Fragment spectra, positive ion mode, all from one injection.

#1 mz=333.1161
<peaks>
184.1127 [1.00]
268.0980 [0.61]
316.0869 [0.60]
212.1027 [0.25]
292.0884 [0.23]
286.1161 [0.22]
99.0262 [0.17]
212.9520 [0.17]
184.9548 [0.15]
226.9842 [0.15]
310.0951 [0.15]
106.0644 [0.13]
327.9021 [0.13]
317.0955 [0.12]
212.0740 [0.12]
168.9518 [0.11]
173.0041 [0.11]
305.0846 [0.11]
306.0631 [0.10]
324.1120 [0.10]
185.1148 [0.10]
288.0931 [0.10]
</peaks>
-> Neutral losses: C2H4 to 305.0846. Formula candidates: C12H22N4O3PS+ (score 0.09, explains 72%). RT = 187 s

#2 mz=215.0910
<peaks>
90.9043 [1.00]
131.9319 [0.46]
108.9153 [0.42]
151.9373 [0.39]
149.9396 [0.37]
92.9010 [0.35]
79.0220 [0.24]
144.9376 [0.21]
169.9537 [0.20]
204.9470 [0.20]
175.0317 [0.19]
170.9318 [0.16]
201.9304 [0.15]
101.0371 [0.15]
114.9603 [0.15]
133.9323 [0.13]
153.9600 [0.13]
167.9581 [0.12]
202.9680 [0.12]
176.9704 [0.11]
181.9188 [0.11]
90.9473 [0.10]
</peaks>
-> Reads as inorganic or metal-containing ion. Estimated probability 0.80. RT = 421 s

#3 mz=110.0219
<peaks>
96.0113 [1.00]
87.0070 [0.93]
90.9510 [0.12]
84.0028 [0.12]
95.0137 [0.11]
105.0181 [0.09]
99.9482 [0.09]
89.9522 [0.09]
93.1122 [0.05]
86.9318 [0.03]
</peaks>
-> Unknown. RT = 130 s

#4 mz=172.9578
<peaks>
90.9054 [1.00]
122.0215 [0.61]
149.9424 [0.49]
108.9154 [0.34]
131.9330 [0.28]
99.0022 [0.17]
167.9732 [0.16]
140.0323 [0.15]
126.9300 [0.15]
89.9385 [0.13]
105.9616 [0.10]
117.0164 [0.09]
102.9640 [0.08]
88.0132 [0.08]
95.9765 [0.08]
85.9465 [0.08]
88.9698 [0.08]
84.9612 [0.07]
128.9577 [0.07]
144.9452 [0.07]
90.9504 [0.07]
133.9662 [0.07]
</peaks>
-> Reads as inorganic or metal-containing ion. A better scan would help confirm this. Estimated probability 0.78. RT = 413 s

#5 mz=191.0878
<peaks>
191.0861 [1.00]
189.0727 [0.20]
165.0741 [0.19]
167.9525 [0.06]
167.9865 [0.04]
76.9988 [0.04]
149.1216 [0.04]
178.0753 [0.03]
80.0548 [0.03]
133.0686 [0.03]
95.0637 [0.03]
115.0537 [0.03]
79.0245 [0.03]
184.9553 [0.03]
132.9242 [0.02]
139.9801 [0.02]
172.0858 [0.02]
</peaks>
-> Ion formula C15H11+; adduct and structure open. Possibly formed in the source. RT = 161 s

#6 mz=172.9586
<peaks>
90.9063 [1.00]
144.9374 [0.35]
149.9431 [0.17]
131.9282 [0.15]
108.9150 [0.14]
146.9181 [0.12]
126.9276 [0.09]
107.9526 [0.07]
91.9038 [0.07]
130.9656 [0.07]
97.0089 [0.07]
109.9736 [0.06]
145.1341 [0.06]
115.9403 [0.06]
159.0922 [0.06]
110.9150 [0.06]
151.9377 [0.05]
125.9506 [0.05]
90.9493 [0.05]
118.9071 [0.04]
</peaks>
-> Reads as inorganic or metal-containing ion. Estimated probability 0.80. RT = 216 s

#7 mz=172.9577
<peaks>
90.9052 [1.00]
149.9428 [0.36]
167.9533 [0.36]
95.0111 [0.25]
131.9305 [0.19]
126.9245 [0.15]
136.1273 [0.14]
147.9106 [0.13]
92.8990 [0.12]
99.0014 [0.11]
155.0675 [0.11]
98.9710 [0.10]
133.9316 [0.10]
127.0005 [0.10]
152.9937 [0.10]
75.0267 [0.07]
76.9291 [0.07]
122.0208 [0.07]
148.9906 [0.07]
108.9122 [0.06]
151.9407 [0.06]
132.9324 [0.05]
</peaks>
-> Reads as inorganic or metal-containing ion. A better scan would help confirm this. Estimated probability 0.78. RT = 166 s

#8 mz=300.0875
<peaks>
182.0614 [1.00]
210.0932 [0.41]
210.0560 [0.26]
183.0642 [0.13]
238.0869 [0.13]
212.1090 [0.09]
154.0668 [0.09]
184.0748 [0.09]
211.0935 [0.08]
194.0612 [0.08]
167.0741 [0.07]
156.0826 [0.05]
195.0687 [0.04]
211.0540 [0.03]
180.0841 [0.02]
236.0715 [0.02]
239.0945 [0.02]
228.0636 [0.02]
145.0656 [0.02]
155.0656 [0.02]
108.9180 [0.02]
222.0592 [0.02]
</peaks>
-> Ion C16H14NO5+, likely [M+H]+ of C16H13NO5; structure open. Estimated probability 0.84. RT = 128 s.
Peaks: m/z 238.0869 C15H12NO2+ (CH2O3 lost) | m/z 212.1090 C14H14NO+ (C2O4 lost) | m/z 210.0932 C14H12NO+ (C2H2O4 lost) | m/z 210.0560 C13H8NO2+ (C3H6O3 lost) | m/z 194.0612 C13H8NO+ (C3H6O4 lost) | m/z 184.0748 C12H10NO+ (C4H4O4 lost) | m/z 182.0614 C12H8NO+ (C4H6O4 lost) | m/z 154.0668 C11H8N+ (C5H6O5 lost)

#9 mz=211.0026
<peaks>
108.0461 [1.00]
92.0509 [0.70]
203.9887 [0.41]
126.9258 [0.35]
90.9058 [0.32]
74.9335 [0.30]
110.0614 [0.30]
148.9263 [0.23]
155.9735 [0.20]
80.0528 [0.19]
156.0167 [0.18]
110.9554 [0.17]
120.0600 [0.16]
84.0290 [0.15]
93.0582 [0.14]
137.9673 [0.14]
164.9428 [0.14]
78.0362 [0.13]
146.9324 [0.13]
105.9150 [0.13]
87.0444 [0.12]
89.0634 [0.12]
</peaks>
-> Reads as inorganic or metal-containing ion. A better scan would help confirm this. Estimated probability 0.78. RT = 147 s

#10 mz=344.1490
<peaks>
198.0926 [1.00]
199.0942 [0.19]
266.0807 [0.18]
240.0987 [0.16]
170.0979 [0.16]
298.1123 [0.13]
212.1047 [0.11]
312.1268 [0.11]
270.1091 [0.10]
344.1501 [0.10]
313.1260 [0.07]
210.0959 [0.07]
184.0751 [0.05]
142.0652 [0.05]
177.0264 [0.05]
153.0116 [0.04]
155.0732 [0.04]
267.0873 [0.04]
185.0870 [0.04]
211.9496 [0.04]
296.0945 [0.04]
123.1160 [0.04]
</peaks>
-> Tentative composition C19H22NO5+. Estimated probability 0.59. RT = 145 s.
Peaks: m/z 344.1501 C19H22NO5+ (precursor) | m/z 266.0807 C16H12NO3+ (C3H10O2 lost) | m/z 198.0926 C13H12NO+ (C6H10O4 lost) | m/z 184.0751 C12H10NO+ (C7H12O4 lost) | m/z 170.0979 C12H12N+ (C7H10O5 lost) | m/z 142.0652 C10H8N+

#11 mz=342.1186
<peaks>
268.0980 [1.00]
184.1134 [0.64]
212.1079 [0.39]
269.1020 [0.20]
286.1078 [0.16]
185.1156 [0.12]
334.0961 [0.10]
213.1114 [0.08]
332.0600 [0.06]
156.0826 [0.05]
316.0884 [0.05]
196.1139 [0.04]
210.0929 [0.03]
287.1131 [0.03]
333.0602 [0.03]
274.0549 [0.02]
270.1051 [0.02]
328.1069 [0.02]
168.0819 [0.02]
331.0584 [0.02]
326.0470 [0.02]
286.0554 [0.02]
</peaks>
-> Reads as metal adduct ion. Estimated probability 0.51. RT = 185 s

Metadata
MS platform: maXis
Run type: blank
Study: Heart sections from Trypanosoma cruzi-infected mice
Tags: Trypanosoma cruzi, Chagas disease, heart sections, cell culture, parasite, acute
